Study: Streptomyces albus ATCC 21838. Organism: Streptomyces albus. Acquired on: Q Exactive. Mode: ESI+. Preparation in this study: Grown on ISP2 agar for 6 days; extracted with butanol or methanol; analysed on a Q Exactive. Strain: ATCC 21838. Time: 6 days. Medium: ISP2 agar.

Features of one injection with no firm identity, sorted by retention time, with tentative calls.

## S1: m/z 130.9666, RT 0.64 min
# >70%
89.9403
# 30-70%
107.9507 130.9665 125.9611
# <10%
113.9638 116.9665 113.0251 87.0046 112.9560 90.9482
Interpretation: Likely inorganic or metal-containing ion.

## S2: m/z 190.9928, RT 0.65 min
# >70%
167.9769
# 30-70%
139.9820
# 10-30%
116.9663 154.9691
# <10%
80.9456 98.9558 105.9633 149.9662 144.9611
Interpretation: Likely inorganic or metal-containing ion.

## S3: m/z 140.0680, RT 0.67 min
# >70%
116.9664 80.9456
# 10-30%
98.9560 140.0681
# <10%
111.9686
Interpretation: Likely inorganic or metal-containing ion.

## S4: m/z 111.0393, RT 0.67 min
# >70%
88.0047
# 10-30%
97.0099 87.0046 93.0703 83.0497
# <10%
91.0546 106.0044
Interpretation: No confident formula. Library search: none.

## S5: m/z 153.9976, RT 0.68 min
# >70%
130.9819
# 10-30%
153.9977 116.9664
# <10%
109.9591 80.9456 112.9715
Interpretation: Likely inorganic or metal-containing ion.

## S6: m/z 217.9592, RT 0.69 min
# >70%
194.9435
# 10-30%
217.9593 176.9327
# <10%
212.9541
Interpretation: Likely inorganic or metal-containing ion.

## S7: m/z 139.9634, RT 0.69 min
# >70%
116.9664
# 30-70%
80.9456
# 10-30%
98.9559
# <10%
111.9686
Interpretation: Likely inorganic or metal-containing ion.

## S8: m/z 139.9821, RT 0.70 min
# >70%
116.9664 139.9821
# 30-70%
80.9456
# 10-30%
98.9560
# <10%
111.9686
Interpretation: Likely inorganic or metal-containing ion.

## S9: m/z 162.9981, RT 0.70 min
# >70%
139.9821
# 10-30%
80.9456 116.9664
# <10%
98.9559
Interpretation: Likely inorganic or metal-containing ion.

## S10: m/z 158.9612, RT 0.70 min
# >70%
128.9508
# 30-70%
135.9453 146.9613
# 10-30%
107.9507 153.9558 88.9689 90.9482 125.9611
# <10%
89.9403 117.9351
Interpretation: Likely inorganic or metal-containing ion.

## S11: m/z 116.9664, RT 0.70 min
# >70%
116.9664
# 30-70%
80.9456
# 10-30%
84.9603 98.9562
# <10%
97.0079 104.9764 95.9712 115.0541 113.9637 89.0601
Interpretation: Likely inorganic or metal-containing ion.

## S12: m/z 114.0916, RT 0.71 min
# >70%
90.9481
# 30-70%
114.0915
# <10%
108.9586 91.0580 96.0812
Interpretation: Best ion formula, uncertain: C6H12NO+.

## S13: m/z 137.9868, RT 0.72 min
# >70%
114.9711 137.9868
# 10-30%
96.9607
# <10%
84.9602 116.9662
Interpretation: Likely inorganic or metal-containing ion.

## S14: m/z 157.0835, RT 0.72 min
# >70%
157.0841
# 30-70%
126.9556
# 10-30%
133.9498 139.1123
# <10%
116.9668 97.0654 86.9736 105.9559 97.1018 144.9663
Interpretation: No confident formula. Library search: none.

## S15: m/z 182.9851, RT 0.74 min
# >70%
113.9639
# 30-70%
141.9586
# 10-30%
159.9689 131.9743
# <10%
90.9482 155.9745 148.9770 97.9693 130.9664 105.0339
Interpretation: Likely inorganic or metal-containing ion.

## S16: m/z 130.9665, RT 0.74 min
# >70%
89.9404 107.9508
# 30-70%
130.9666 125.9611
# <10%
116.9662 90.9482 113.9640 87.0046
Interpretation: Likely inorganic or metal-containing ion.

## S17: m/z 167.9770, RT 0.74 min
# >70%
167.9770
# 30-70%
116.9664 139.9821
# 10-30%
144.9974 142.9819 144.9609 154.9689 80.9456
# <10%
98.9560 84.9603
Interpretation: Likely inorganic or metal-containing ion.

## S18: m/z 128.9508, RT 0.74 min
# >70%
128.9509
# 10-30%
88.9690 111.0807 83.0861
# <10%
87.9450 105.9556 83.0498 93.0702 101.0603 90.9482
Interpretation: No confident formula. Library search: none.

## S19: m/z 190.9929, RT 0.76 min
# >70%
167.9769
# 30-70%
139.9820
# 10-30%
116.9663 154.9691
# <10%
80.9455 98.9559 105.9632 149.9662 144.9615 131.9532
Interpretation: Likely inorganic or metal-containing ion.

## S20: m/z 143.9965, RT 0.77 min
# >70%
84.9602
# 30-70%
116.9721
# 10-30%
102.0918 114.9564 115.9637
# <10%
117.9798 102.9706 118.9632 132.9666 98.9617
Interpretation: Likely inorganic or metal-containing ion.

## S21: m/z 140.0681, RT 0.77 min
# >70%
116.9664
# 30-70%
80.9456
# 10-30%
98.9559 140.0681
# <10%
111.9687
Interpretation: Likely inorganic or metal-containing ion.

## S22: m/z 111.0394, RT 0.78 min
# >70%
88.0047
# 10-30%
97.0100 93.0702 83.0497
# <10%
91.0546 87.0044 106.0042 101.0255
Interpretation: No confident formula. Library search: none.

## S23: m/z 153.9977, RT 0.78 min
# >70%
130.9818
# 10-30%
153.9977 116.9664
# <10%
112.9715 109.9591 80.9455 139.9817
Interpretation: Likely inorganic or metal-containing ion.

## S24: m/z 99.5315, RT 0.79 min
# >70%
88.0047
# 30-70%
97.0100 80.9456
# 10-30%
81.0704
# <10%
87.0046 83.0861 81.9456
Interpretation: No confident formula. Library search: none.

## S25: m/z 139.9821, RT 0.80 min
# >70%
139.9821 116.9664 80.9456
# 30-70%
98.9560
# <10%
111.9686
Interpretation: Likely inorganic or metal-containing ion.

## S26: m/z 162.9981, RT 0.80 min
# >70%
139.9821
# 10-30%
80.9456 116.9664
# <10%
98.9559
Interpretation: Likely inorganic or metal-containing ion.

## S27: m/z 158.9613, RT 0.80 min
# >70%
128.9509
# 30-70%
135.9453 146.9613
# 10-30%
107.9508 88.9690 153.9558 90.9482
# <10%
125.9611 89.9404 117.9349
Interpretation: Likely inorganic or metal-containing ion.

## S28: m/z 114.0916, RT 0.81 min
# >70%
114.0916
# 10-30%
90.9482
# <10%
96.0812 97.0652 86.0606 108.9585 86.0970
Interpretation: Best ion formula, uncertain: C6H12NO+. May be an in-source fragment.

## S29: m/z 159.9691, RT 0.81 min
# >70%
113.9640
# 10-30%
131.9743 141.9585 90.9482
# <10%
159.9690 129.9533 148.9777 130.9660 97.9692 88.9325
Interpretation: Likely inorganic or metal-containing ion.

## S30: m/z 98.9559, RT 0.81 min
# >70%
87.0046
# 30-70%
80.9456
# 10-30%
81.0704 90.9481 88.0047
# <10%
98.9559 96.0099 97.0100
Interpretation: Mass differences fit H2O to 80.9456. No confident formula. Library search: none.

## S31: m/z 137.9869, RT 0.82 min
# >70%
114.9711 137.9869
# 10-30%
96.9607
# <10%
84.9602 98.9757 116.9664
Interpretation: Likely inorganic or metal-containing ion.

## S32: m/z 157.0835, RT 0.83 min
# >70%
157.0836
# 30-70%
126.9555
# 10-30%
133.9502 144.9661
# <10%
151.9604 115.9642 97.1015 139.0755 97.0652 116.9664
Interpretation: No confident formula. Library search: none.

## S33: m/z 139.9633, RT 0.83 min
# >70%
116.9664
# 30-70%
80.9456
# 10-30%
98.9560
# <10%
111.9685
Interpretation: Likely inorganic or metal-containing ion.

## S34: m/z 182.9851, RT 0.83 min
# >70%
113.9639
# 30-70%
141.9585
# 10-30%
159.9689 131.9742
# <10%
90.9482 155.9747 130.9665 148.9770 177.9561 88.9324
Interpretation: Likely inorganic or metal-containing ion.
